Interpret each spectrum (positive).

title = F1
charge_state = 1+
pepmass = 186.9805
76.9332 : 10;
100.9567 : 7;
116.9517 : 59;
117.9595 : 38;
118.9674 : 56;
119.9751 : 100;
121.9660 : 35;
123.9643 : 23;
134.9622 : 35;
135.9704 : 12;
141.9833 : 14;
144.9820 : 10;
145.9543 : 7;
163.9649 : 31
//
Reads as inorganic or metal-containing ion. Confidence 0.80. It comes off at 7.7 min.

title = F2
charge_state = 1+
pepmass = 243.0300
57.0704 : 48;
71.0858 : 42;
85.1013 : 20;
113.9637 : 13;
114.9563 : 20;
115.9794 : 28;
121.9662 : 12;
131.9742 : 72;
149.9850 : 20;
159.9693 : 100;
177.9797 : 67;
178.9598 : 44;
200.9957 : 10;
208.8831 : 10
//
Reads as inorganic or metal-containing ion. Confidence 0.80. It comes off at 7.7 min.

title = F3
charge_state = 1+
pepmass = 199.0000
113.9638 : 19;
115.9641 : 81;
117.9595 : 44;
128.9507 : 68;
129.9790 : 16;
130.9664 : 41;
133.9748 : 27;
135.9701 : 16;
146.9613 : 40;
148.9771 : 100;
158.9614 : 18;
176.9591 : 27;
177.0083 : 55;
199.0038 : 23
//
Reads as inorganic or metal-containing ion. Confidence 0.80. It comes off at 7.7 min.

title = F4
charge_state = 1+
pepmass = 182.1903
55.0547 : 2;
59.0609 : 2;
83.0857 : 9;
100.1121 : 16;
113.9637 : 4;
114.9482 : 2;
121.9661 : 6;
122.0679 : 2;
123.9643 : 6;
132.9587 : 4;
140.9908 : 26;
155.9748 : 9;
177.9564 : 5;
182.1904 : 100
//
Fragments: 100.1121 C6H14N+, 83.0857 C6H11+. Tentative composition C12H24N+. It comes off at 7.7 min.

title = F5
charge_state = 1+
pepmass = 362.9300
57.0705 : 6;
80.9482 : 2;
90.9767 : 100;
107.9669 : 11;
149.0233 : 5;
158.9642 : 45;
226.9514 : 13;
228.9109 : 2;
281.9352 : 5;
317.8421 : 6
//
Reads as salt cluster ion (C2H9O10SNa6+). Confidence 0.97. It comes off at 7.7 min.

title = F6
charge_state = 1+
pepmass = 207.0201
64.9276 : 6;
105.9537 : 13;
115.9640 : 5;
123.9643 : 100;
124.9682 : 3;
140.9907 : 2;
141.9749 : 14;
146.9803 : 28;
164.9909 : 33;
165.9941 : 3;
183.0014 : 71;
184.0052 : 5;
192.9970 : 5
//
Reads as inorganic or metal-containing ion. A better scan would help confirm this. Confidence 0.78. It comes off at 7.7 min.

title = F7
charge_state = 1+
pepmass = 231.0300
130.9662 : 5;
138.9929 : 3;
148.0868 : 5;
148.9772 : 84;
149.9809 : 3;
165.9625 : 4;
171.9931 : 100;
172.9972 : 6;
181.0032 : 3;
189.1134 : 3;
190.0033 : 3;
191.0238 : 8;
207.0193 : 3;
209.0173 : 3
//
Reads as iron adduct ion (FeC6H13N3O3+). Confidence 0.72. It comes off at 7.7 min.

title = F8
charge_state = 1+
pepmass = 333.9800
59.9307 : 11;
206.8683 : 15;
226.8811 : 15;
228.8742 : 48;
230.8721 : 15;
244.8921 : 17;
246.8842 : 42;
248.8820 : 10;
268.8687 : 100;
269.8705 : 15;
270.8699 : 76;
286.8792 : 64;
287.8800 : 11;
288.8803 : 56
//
Reads as inorganic or metal-containing ion. Confidence 0.80. It comes off at 7.7 min.

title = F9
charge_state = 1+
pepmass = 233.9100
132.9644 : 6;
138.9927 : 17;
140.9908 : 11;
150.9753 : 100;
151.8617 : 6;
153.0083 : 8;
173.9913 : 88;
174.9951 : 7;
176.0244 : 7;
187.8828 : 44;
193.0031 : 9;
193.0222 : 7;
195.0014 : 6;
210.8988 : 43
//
Reads as inorganic or metal-containing ion. A better scan would help confirm this. Confidence 0.77. It comes off at 7.7 min.

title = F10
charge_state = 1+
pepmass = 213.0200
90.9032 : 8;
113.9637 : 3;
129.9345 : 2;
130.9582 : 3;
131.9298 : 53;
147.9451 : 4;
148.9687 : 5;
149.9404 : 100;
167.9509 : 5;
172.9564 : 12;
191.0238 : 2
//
Reads as inorganic or metal-containing ion. Confidence 0.80. It comes off at 7.7 min.

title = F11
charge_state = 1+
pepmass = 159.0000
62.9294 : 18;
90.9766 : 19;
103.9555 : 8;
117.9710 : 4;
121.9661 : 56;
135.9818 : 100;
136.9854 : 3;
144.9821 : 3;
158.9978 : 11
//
Reads as inorganic or metal-containing ion. Confidence 0.80. It comes off at 7.7 min.

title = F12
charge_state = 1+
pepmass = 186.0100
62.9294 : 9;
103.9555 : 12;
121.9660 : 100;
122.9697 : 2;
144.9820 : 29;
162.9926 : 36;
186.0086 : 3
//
Reads as inorganic or metal-containing ion. Confidence 0.80. It comes off at 7.7 min.

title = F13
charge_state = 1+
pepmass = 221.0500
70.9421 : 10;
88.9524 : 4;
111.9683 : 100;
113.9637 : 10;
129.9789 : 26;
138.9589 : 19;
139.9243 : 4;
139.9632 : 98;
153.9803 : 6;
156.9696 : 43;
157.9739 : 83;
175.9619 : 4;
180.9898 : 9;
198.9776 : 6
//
Reads as inorganic or metal-containing ion. Confidence 0.80. It comes off at 7.7 min.

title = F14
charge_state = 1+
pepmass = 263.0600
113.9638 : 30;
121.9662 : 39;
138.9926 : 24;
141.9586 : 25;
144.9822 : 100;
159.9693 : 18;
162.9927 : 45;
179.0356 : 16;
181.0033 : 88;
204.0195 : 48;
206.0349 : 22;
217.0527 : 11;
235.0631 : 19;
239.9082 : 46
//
Reads as iron adduct ion (FeC12H17NO2+). Confidence 0.78. It comes off at 7.7 min.

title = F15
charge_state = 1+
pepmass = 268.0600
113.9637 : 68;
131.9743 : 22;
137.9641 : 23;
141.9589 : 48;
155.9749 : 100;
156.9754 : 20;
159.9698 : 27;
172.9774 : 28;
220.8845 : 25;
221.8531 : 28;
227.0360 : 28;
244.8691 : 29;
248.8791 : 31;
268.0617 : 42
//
Formula: undetermined. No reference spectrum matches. It comes off at 7.7 min.

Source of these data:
Source: Rattus norvegicus
MS platform: Q Exactive
Study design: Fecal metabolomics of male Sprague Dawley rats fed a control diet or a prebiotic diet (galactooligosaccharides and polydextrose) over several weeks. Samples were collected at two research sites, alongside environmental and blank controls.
Material: feces
Dataset: ONR RatStudy
Repository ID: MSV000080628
